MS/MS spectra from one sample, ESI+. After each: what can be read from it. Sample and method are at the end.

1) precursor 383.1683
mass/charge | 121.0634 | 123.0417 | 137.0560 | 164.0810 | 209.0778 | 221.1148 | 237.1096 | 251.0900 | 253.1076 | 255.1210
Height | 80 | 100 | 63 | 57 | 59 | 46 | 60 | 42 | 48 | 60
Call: Losses from the precursor: C6H10O4 to 237.1096, C6H10O5 to 221.1148. Likely formula C17H28O8 ([M+Na]+, ion C17H28NaO8+). tR 10.8 min.

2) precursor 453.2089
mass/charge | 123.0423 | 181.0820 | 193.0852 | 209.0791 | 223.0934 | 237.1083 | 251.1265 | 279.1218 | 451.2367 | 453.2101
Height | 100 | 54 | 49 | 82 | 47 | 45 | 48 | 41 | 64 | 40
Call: Tentative composition C21H34NaO9+. A better scan would help confirm this. tR 10.9 min.

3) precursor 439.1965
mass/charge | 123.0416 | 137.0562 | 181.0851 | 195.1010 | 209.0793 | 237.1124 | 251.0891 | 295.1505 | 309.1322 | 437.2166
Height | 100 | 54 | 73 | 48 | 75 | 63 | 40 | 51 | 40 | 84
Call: No formula scored well. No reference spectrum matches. tR 11.1 min.

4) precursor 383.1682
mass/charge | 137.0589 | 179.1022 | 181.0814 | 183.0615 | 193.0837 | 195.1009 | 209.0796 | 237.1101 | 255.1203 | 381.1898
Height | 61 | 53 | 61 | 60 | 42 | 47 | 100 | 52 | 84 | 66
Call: Losses from the precursor: C6H10O4 to 237.1101. Tentative composition C17H28NaO8+. tR 11.3 min.

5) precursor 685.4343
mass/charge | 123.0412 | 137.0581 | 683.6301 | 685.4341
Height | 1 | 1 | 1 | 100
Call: Composition C42H63NaO4P+; not identified further. This ion alone may not settle the call. tR 11.7 min.

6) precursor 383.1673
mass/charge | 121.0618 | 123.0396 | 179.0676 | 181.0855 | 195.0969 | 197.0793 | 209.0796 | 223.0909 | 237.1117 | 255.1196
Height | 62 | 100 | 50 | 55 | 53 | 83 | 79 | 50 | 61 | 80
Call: Likely formula C17H28O8 ([M+Na]+, ion C17H28NaO8+). tR 11.8 min.

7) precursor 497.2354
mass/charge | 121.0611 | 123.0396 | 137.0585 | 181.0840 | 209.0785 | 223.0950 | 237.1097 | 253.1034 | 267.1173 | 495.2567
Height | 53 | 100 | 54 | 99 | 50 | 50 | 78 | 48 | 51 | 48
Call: Tentative composition C23H38NaO10+. tR 12.0 min.

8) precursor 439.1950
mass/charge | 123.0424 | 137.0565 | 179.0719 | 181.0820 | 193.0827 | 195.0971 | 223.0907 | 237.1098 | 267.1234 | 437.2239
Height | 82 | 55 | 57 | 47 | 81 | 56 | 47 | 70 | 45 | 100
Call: No formula scored well. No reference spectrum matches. tR 12.1 min.

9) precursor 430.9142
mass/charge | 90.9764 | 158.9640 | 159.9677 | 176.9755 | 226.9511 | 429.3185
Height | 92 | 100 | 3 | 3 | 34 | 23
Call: Probably not a sample metabolite as such: salt cluster ion, C6H6O12Na7+. tR 12.3 min.

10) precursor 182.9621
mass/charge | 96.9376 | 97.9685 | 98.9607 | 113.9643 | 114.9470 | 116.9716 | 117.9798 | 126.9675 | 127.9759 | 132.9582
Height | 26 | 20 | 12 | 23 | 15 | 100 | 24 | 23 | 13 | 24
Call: Reads as inorganic or metal-containing ion. tR 12.4 min.

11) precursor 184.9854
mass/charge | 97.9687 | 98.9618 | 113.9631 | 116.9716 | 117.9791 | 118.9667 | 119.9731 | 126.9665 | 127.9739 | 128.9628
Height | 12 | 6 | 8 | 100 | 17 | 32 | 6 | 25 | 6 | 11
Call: Reads as inorganic or metal-containing ion. tR 12.4 min.

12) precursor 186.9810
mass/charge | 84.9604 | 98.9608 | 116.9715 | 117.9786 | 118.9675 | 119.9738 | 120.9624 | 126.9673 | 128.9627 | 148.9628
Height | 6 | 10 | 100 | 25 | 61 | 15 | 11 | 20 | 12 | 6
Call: Reads as inorganic or metal-containing ion. tR 12.4 min.

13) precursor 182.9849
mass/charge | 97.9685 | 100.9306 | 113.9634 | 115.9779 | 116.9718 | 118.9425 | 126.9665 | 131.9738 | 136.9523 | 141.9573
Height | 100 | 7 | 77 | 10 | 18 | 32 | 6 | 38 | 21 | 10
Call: Reads as inorganic or metal-containing ion. tR 12.6 min.

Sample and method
MS platform: maXis
Run details: method: LC-MS/MS positive mode, maXis Q-ToF; run type: standard; material: synthetic N-acyl amide mixture from C11:1 fatty acid
Study: Synthetic mixtures of acyl amides
